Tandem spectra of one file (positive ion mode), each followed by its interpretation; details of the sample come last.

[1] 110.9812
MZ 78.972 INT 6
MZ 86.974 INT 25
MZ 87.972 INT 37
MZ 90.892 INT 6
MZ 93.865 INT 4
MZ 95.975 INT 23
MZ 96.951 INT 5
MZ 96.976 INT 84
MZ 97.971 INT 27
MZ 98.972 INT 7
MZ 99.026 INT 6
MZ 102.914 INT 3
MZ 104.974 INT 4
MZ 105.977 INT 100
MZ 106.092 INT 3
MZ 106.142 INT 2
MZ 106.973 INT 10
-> Likely inorganic or metal-containing ion. tR 4.9 min.

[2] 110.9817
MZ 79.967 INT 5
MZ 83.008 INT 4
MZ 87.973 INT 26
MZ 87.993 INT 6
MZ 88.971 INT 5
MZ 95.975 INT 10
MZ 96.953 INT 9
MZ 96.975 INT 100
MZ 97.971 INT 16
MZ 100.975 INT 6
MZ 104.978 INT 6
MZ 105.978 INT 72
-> Likely inorganic or metal-containing ion. tR 5.0 min.

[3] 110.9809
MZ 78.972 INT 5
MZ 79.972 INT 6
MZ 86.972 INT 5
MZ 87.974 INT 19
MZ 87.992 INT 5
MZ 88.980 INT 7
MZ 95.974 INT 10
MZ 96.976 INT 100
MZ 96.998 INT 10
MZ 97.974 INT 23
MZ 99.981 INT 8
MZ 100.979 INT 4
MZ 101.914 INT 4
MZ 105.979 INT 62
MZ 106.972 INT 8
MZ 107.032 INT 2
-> Likely inorganic or metal-containing ion. tR 5.1 min.

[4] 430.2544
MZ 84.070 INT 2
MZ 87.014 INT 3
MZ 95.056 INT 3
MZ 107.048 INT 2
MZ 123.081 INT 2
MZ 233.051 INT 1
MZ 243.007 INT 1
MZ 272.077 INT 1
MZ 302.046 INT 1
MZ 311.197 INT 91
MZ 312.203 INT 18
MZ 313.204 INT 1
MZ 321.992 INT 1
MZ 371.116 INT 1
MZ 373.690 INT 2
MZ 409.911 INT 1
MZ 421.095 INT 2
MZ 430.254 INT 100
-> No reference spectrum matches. Ranked ion formulas (unconfirmed): C20H36N3O7+, score 0.08. tR 5.5 min.

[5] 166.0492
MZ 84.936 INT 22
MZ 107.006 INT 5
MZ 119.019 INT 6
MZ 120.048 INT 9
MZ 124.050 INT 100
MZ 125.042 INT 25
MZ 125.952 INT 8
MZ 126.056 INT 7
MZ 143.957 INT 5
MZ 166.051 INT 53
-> The ion is C8H8NO3+. A better scan would help confirm this. Some main peaks are unassigned, so the spectrum may be mixed. tR 5.8 min.

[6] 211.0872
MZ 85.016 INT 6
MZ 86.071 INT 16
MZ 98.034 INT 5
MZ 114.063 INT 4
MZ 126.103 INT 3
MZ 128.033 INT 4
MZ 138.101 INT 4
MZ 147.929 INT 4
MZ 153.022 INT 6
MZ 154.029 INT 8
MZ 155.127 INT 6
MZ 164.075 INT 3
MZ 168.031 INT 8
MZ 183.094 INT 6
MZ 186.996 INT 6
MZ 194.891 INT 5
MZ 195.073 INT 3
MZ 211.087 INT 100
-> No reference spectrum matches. Ranked ion formulas (unconfirmed): C13H11N2O+, score 0.86. Top candidate: [M+H]+ of C13H10N2O. tR 6.0 min.

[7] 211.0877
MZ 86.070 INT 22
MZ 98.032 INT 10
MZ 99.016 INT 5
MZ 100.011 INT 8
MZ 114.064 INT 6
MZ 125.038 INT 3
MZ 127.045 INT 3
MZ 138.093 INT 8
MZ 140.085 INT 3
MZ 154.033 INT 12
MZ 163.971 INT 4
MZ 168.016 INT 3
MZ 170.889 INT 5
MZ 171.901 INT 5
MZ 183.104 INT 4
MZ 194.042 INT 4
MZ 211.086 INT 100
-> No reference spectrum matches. No formula scored well. Low-mass fragments fit 114.064 C4H8N3O+. tR 6.0 min.

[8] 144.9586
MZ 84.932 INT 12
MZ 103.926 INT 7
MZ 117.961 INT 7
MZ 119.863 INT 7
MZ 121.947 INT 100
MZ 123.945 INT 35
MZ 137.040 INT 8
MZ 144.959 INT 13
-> Likely inorganic or metal-containing ion. A better scan would help confirm this. tR 7.6 min.

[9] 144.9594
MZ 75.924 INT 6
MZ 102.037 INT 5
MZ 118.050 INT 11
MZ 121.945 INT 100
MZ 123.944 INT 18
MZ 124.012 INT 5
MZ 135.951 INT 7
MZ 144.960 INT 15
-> Likely inorganic or metal-containing ion. A better scan would help confirm this. tR 7.6 min.

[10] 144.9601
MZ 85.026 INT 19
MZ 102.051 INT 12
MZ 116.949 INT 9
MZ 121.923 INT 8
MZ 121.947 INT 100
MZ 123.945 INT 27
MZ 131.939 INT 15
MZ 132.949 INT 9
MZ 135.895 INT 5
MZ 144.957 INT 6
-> Likely inorganic or metal-containing ion. tR 7.7 min.

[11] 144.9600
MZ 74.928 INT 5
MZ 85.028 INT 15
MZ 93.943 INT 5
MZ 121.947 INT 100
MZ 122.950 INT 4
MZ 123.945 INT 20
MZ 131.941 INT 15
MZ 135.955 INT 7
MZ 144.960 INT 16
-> Likely inorganic or metal-containing ion. tR 7.7 min.

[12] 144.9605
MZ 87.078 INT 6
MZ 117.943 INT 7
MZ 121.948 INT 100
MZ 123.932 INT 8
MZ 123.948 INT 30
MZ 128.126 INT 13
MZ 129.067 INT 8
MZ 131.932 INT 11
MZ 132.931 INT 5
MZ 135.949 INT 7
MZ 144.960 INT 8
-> Likely inorganic or metal-containing ion. tR 7.7 min.

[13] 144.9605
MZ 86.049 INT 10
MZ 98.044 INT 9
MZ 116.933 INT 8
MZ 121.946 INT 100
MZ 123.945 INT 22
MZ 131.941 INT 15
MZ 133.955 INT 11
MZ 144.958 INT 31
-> Likely inorganic or metal-containing ion. tR 7.7 min.

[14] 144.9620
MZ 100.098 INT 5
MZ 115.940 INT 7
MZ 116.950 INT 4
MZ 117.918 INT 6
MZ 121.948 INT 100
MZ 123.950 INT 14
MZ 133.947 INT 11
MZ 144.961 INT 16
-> Likely inorganic or metal-containing ion. tR 7.8 min.

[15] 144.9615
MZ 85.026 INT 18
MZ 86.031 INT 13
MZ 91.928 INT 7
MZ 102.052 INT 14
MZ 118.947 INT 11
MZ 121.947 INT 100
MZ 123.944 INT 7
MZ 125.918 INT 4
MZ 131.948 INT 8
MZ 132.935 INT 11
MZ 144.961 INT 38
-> Likely inorganic or metal-containing ion. A better scan would help confirm this. tR 7.8 min.

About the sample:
Source given for the study: Escherichia coli
Mass spectrometer: maXis 4G
Run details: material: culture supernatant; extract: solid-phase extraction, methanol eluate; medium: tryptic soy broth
Data set: AMG Bloom Attack
Keywords: bacteria, cultures, bloom
